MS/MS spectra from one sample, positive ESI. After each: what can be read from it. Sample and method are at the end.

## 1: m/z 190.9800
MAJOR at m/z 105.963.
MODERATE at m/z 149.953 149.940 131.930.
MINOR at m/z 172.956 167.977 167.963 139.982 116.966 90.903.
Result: Reads as inorganic or metal-containing ion. (p = 0.80). Eluted at 1.7 min.

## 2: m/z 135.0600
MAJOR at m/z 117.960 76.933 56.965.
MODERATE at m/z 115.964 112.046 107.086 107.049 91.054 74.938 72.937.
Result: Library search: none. No confident formula. Eluted at 1.7 min.

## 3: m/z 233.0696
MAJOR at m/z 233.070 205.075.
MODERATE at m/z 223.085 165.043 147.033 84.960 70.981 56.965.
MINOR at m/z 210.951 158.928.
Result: Likely calcium adduct ion: CaC8H17O5+. (p = 0.78). Eluted at 1.8 min.

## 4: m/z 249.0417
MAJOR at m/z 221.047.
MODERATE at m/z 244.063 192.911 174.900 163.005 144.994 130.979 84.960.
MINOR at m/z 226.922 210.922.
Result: Likely iron adduct ion: FeC9H16NO2Na+. A better scan would help confirm this. (p = 0.80). Eluted at 1.8 min.

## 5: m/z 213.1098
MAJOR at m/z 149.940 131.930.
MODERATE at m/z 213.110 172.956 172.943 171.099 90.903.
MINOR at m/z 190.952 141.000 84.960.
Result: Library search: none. No confident formula. Mass differences fit C2H2O to 171.099. Eluted at 1.8 min.

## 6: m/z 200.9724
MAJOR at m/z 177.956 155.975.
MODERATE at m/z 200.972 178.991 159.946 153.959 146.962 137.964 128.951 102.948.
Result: Reads as inorganic or metal-containing ion. (p = 0.80). Eluted at 1.8 min.

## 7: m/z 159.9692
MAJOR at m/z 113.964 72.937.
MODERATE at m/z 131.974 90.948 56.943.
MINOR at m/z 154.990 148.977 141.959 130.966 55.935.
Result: Reads as inorganic or metal-containing ion. (p = 0.80). Eluted at 1.8 min.

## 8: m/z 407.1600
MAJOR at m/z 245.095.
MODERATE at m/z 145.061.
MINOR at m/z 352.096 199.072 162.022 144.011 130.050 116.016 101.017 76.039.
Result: Best ion formula, uncertain: C15H27N4O7S+. (p = 0.53). Eluted at 1.8 min.
Assigned peaks: m/z 76.039 C2H6NO2+; m/z 101.017 C3H5N2S+; m/z 116.016 C4H6NOS+; m/z 130.050 C5H8NO3+; m/z 144.011 C5H6NO2S+; m/z 145.061 C5H9N2O3+; m/z 162.022 C5H8NO3S+; m/z 199.072 C8H11N2O4+; m/z 245.095 C10H17N2O3S+

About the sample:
Organism: Mus musculus
Mass spectrometer: Q Exactive
Preparation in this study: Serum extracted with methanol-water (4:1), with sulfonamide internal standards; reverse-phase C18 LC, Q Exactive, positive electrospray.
Strain: C57BL/6N
Material: serum
Extract: methanol-water (4:1)
Treatment: sleep deprivation
Method: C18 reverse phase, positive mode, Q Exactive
Project: ONR Primary - plasma
